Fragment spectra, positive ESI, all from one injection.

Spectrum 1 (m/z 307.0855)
- 307.0861 (100) "precursor"
- 204.0439 (21) "C6H10N3O3S+"
- 124.0870 (13) "C6H10N3+"
- 184.0065 (13) "C7H6NO3S+"
- 241.1085 (5) "C13H13N4O+ (loss of H2O2S)"
- 136.0393 (2) "C7H6NO2+"
- 123.0793 (2)
- 148.0507 (1) "C7H6N3O+"
- 120.0445 (1) "C7H6NO+"
- 265.1048 (1)
- 185.0098 (1)
- 205.0472 (1)
- 138.0551 (1)
- 125.0903 (1)
- 186.0330 (1)
Result: Likely Cc1cc(C)nc(NS(=O)(=O)c2ccc(NC=O)cc2)n1 (C13H14N4O3S, [M+H]+). Likely class: Benzene and substituted derivatives. RT = 2.2 min.
Candidates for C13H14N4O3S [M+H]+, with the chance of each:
  Cc1cc(C)nc(NS(=O)(=O)c2ccc(NC=O)cc2)n1: 0.72
  none of these: 0.28

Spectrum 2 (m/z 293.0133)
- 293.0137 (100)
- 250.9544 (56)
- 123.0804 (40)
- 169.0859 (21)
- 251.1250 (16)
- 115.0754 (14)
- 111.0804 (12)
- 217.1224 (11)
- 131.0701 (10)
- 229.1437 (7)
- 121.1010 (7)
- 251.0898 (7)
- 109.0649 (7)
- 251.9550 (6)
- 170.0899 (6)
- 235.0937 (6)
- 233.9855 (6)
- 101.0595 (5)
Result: Composition C9H10N4NaO2S2+; not identified further. Another ion of the same compound would help confirm this. RT = 2.3 min

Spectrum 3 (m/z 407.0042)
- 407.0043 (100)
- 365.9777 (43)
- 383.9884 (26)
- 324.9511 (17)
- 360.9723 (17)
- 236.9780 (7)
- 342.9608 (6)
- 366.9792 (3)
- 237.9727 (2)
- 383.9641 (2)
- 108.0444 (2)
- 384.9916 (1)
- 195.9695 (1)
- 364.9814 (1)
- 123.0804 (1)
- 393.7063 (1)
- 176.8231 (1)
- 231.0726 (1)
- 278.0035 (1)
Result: Likely inorganic or metal-containing ion. RT = 2.4 min

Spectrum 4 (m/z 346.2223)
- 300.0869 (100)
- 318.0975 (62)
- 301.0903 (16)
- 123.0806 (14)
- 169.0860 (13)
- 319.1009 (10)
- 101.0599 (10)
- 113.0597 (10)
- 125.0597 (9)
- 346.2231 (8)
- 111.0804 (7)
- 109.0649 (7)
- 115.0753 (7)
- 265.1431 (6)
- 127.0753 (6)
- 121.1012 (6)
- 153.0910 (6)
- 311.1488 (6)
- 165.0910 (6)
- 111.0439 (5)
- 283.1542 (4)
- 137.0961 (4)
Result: Ion formula probably C17H32NO6+. The call may need more than this one scan. Much of the strong signal is not assigned to this ion. RT = 3.8 min

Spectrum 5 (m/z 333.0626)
- 333.0629 (100) "precursor"
- 169.0862 (13)
- 123.0805 (11)
- 115.0755 (9) "C6H11O2+"
- 101.0598 (9) "C5H9O2+"
- 109.0648 (8) "C7H9O+"
- 113.0598 (5) "C6H9O2+"
- 111.0804 (5) "C7H11O+"
- 153.0909 (5)
- 127.0754 (4)
- 167.1067 (4)
- 179.1067 (4)
- 125.0600 (3)
- 141.0908 (3)
- 251.1281 (3)
- 293.1357 (3)
- 209.1169 (3)
- 237.1122 (3) "C12H14N4Na+ (loss of O4S)"
- 165.0908 (3)
- 137.0959 (3)
- 269.1749 (3)
- 123.1168 (3)
Result: Likely Sulfadimethoxine, COc1cc(NS(=O)(=O)c2ccc(N)cc2)nc(OC)n1 (C12H14N4O4S, [M+Na]+). Likely class: Benzene and substituted derivatives. Another ion of the same compound would help confirm this. RT = 3.9 min

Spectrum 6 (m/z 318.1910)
- 115.0755 (100) "C6H11O2+"
- 101.0598 (88) "C5H9O2+"
- 123.0805 (87)
- 137.0963 (61)
- 157.0862 (47)
- 155.1067 (30)
- 113.0598 (30) "C6H9O2+"
- 179.1066 (29)
- 189.9722 (29)
- 141.0910 (27)
- 277.1050 (26)
- 169.0860 (26)
- 181.1226 (25) "C11H17O2+"
- 109.0648 (25) "C7H9O+"
- 109.1012 (24) "C8H13+"
- 165.0914 (22)
- 125.0598 (21)
- 111.0806 (17) "C7H11O+"
- 139.0752 (16)
- 113.0961 (15) "C7H13O+"
- 183.1016 (15) "C10H15O3+"
- 153.0911 (14)
Result: Ion C15H28NO6+, likely [M+NH4]+ of C15H24O6; structure open. RT = 4.0 min

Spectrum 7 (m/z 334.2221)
- 113.0598 (100) "C6H9O2+"
- 101.0598 (37) "C5H9O2+"
- 115.0754 (36) "C6H11O2+"
- 111.0805 (30) "C7H11O+"
- 123.0804 (27)
- 169.0860 (20)
- 109.0649 (19) "C7H9O+"
- 139.0755 (16)
- 293.1362 (14)
- 131.0703 (12)
- 137.0961 (11)
- 125.0598 (10)
- 111.0441 (8) "C6H7O2+"
- 141.0910 (8)
- 155.1068 (8)
- 153.0910 (7)
- 179.1067 (6)
- 293.1002 (6)
- 157.0862 (6)
- 171.1016 (5) "C9H15O3+"
- 109.1013 (5) "C8H13+"
- 121.1013 (5)
Result: Ion C16H32NO6+, likely [M+NH4]+ of C16H28O6; structure open. RT = 4.1 min

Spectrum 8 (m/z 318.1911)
- 157.0861 (100)
- 123.0805 (81)
- 101.0598 (75) "C5H9O2+"
- 115.0755 (69) "C6H11O2+"
- 137.0962 (56)
- 109.0649 (37) "C7H9O+"
- 113.0597 (34) "C6H9O2+"
- 169.0861 (33)
- 155.1066 (30)
- 165.0912 (24)
- 179.1068 (24)
- 111.0805 (24) "C7H11O+"
- 277.1055 (23)
- 109.1012 (23) "C8H13+"
- 141.0912 (23)
- 125.0598 (21)
- 277.1410 (19)
- 139.0756 (16)
- 181.1224 (16) "C11H17O2+"
- 237.1484 (16) "C14H21O3+ (loss of CH7NO3)"
- 111.0442 (14) "C6H7O2+"
- 183.1016 (13) "C10H15O3+"
Result: Ion C15H28NO6+, likely [M+NH4]+ of C15H24O6; structure open. RT = 4.3 min

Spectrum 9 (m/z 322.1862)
- 111.0805 (100) "C7H11O+"
- 113.0598 (56) "C6H9O2+"
- 123.0806 (26)
- 281.1358 (18)
- 101.0598 (17) "C5H9O2+"
- 281.0994 (12)
- 137.0963 (12)
- 125.0598 (12)
- 115.0753 (11) "C6H11O2+"
- 209.0786 (11)
- 109.0648 (9) "C7H9O+"
- 169.0862 (8)
- 179.1066 (8)
- 113.0960 (8) "C7H13O+"
- 111.0441 (8) "C6H7O2+"
- 193.0834 (7)
- 165.0911 (7)
- 109.1014 (6) "C8H13+"
- 123.0416 (6)
- 265.1048 (6)
- 112.0837 (6)
- 100.0473 (5)
Result: Ion C14H28NO7+, likely [M+NH4]+ of C14H24O7; structure open. RT = 4.6 min

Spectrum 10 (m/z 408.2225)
- 113.0598 (100) "C6H9O2+"
- 115.0755 (89) "C6H11O2+"
- 101.0598 (85) "C5H9O2+"
- 109.0649 (65) "C7H9O+"
- 131.0704 (59)
- 123.0805 (46)
- 169.0861 (35)
- 111.0805 (34) "C7H11O+"
- 111.0441 (31) "C6H7O2+"
- 125.0598 (27)
- 137.0962 (20)
- 145.0497 (20) "C6H9O4+"
- 171.1018 (19) "C9H15O3+"
- 155.1067 (18)
- 109.1013 (17) "C8H13+"
- 121.1012 (16)
- 127.0754 (16)
- 141.0910 (12)
- 103.0389 (10) "C4H7O3+"
- 165.0910 (9)
- 157.0860 (9)
- 139.0754 (9)
Result: Ion C18H34NO9+, likely [M+NH4]+ of C18H30O9; structure open. RT = 4.7 min

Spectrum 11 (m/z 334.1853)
- 113.0598 (100) "C6H9O2+"
- 101.0598 (78) "C5H9O2+"
- 115.0755 (55) "C6H11O2+"
- 169.0860 (44)
- 111.0806 (42) "C7H11O+"
- 109.0649 (42) "C7H9O+"
- 131.0704 (41)
- 123.0805 (40)
- 149.0599 (34) "C9H9O2+"
- 111.0442 (25) "C6H7O2+"
- 293.1360 (16)
- 137.0961 (16)
- 139.0754 (15)
- 165.0912 (13)
- 171.1018 (13) "C9H15O3+"
- 125.0598 (13)
- 141.0913 (12)
- 127.0758 (11)
- 121.0650 (11) "C8H9O+"
- 155.1069 (10)
- 157.0862 (9)
- 121.1014 (8)
Result: Ion C15H28NO7+, likely [M+NH4]+ of C15H24O7; structure open. This scan alone may not settle the call. RT = 4.8 min

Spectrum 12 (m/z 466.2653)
- 115.0754 (100) "C6H11O2+"
- 113.0598 (99) "C6H9O2+"
- 123.0805 (95)
- 101.0598 (89) "C5H9O2+"
- 109.0650 (68) "C7H9O+"
- 156.0770 (54)
- 111.0805 (53) "C7H11O+"
- 169.0859 (50)
- 131.0704 (42)
- 156.0115 (27)
- 125.0601 (24)
- 157.0863 (23)
- 310.0728 (22)
- 137.0961 (21)
- 109.1013 (21) "C8H13+"
- 121.1012 (20)
- 127.0753 (19)
- 153.0911 (15)
- 111.0441 (15) "C6H7O2+"
- 141.0910 (14)
- 381.2274 (14)
- 139.1119 (12)
Result: Ion C21H40NO10+, likely [M+NH4]+ of C21H36O10; structure open. RT = 4.8 min

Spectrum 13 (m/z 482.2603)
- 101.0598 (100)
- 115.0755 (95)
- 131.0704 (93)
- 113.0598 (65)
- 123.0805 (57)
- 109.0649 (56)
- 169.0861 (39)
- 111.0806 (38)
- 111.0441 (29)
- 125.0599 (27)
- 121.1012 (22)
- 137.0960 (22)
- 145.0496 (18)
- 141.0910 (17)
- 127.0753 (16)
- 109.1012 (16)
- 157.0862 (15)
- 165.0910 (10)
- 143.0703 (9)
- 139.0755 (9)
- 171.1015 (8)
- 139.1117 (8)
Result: Formula candidates: C21H40NO11+ (score 0.86, explains 100%). The first would be C21H36O11 as [M+NH4]+. Assuming C21H40NO11+: main product ions: 171.1015 C9H15O3+, 145.0496 C6H9O4+, 143.0703 C7H11O3+, 115.0755 C6H11O2+, 113.0598 C6H9O2+, 111.0806 C7H11O+, 111.0441 C6H7O2+, 109.1012 C8H13+, 109.0649 C7H9O+, 101.0598 C5H9O2+. RT = 4.9 min

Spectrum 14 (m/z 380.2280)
- 113.0598 (100) "C6H9O2+"
- 123.0806 (84)
- 101.0598 (71) "C5H9O2+"
- 111.0806 (57) "C7H11O+"
- 115.0755 (41) "C6H11O2+"
- 209.0786 (29)
- 137.0961 (27)
- 121.1013 (26)
- 109.1013 (20) "C8H13+"
- 141.0912 (19)
- 131.0705 (18)
- 169.0862 (18)
- 123.0418 (17)
- 111.0441 (16) "C6H7O2+"
- 157.0861 (16)
- 119.0856 (15) "C9H11+"
- 139.0754 (15)
- 339.1407 (13)
- 159.1171 (12) "C12H15+"
- 107.0856 (12) "C8H11+"
- 193.0837 (12)
- 109.0650 (12) "C7H9O+"
Result: Ion C17H34NO8+, likely [M+NH4]+ of C17H30O8; structure open. RT = 5.0 min

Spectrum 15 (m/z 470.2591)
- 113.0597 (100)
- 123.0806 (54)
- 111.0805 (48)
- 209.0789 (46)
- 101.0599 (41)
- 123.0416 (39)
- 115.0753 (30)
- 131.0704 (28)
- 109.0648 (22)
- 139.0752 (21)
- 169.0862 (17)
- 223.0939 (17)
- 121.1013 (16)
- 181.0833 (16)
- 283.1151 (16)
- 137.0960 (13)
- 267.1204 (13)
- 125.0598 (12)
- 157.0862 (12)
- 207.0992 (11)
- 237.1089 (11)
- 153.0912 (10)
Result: Small ions: 115.0753 C6H11O2+, 113.0597 C6H9O2+, 111.0805 C7H11O+, 109.0648 C7H9O+, 101.0599 C5H9O2+. RT = 5.0 min

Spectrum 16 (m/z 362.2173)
- 113.0598 (100) "C6H9O2+"
- 123.0806 (64)
- 101.0599 (53) "C5H9O2+"
- 111.0806 (51) "C7H11O+"
- 109.0649 (46) "C7H9O+"
- 115.0754 (36) "C6H11O2+"
- 169.0862 (34)
- 139.0757 (28)
- 121.1013 (28)
- 125.0598 (21)
- 107.0857 (21) "C8H11+"
- 109.1012 (20) "C8H13+"
- 153.0911 (20)
- 137.0963 (19)
- 141.0911 (18)
- 131.0704 (17)
- 321.1318 (16)
- 155.0704 (16) "C8H11O3+"
- 321.1680 (15)
- 127.0754 (15)
- 111.0444 (15) "C6H7O2+"
- 157.0861 (15)
Result: Ion C17H32NO7+, likely [M+NH4]+ of C17H28O7; structure open. RT = 5.1 min

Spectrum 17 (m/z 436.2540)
- 123.0805 (100)
- 113.0598 (83) "C6H9O2+"
- 101.0598 (53) "C5H9O2+"
- 111.0806 (47) "C7H11O+"
- 115.0756 (40) "C6H11O2+"
- 125.0599 (32)
- 169.0861 (25)
- 157.0862 (24)
- 109.0649 (24) "C7H9O+"
- 137.0963 (23)
- 131.0703 (20)
- 127.0755 (19)
- 109.1013 (19) "C8H13+"
- 139.0755 (18)
- 153.0910 (16)
- 111.0441 (15) "C6H7O2+"
- 121.1014 (14)
- 165.0914 (13)
- 436.2536 (12) "precursor"
- 141.0908 (12)
- 209.0789 (11)
- 107.0857 (10) "C8H11+"
Result: Ion C20H38NO9+, likely [M+NH4]+ of C20H34O9; structure open. RT = 5.1 min

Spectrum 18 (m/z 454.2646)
- 123.0805 (100)
- 113.0598 (79) "C6H9O2+"
- 101.0598 (50) "C5H9O2+"
- 131.0702 (33)
- 111.0806 (32) "C7H11O+"
- 115.0755 (32) "C6H11O2+"
- 141.0910 (28)
- 209.0784 (28)
- 137.0962 (20)
- 123.0418 (18)
- 139.0754 (18)
- 121.1012 (18)
- 215.1281 (17) "C11H19O4+"
- 267.1205 (16)
- 157.0860 (16)
- 109.0651 (15) "C7H9O+"
- 223.0943 (15)
- 107.0856 (15) "C8H11+"
- 125.0598 (15)
- 165.0911 (13)
- 153.0911 (13)
- 193.0839 (13)
Result: Ion formula probably C20H40NO10+. Another ion of the same compound would help confirm this. RT = 5.1 min

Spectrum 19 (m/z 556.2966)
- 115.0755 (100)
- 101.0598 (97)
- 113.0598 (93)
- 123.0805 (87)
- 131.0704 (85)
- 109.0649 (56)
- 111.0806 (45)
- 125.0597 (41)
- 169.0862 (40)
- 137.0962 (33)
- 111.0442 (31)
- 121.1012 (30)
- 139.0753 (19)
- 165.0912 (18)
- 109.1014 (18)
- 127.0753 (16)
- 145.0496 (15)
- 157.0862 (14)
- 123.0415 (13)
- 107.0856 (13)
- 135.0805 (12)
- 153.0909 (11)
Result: Formula candidates: C24H46NO13+ (score 0.87, explains 97%). The first would be C24H42O13 as [M+NH4]+. Assuming C24H46NO13+: main product ions: 145.0496 C6H9O4+, 135.0805 C9H11O+, 115.0755 C6H11O2+, 113.0598 C6H9O2+, 111.0806 C7H11O+, 111.0442 C6H7O2+, 109.1014 C8H13+, 109.0649 C7H9O+, 107.0856 C8H11+, 101.0598 C5H9O2+. RT = 5.1 min

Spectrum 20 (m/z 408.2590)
- 113.0598 (100) "C6H9O2+"
- 101.0598 (83) "C5H9O2+"
- 115.0755 (76) "C6H11O2+"
- 123.0805 (64)
- 131.0704 (57)
- 109.0649 (54) "C7H9O+"
- 111.0805 (49) "C7H11O+"
- 169.0860 (35)
- 111.0441 (31) "C6H7O2+"
- 137.0963 (29)
- 125.0598 (28)
- 155.1067 (20)
- 109.1014 (17) "C8H13+"
- 121.1013 (16)
- 141.0910 (15)
- 127.0753 (15)
- 139.0754 (15)
- 157.0861 (12)
- 153.0910 (12)
- 171.1015 (12) "C9H15O3+"
- 165.0910 (11)
- 179.1066 (9)
Result: Ion C19H38NO8+, likely [M+NH4]+ of C19H34O8; structure open. RT = 5.1 min

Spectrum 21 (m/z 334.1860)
- 113.0598 (100) "C6H9O2+"
- 101.0598 (72) "C5H9O2+"
- 115.0755 (58) "C6H11O2+"
- 123.0805 (48)
- 169.0861 (44)
- 109.0649 (39) "C7H9O+"
- 131.0704 (38)
- 111.0806 (33) "C7H11O+"
- 149.0599 (28) "C9H9O2+"
- 111.0441 (25) "C6H7O2+"
- 139.0754 (22)
- 125.0599 (20)
- 293.1367 (18)
- 137.0962 (18)
- 141.0913 (14)
- 293.1720 (13)
- 171.1020 (13) "C9H15O3+"
- 127.0754 (11)
- 109.1013 (11) "C8H13+"
- 165.0912 (10)
- 121.1012 (9)
- 153.0912 (9)
Result: Ion C15H28NO7+, likely [M+NH4]+ of C15H24O7; structure open. RT = 5.3 min

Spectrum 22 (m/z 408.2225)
- 101.0598 (100) "C5H9O2+"
- 113.0598 (98) "C6H9O2+"
- 123.0805 (70)
- 115.0755 (67) "C6H11O2+"
- 109.0649 (55) "C7H9O+"
- 111.0805 (54) "C7H11O+"
- 131.0704 (49)
- 111.0441 (28) "C6H7O2+"
- 169.0861 (27)
- 137.0963 (25)
- 125.0598 (24)
- 171.1017 (18) "C9H15O3+"
- 145.0495 (17) "C6H9O4+"
- 141.0911 (15)
- 121.1013 (14)
- 127.0755 (13)
- 155.1067 (13)
- 109.1014 (13) "C8H13+"
- 139.0753 (12)
- 119.0857 (12) "C9H11+"
- 165.0909 (10)
- 139.1118 (10)
Result: Ion C18H34NO9+, likely [M+NH4]+ of C18H30O9; structure open. RT = 5.3 min

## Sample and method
MS platform: Q Exactive
Preparation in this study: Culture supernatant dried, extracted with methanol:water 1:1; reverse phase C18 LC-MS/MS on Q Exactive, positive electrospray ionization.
Sample: method: C18 reverse phase, positive mode, Q Exactive; run type: pooled QC
Data set: Populus trees 153 microbial isolates
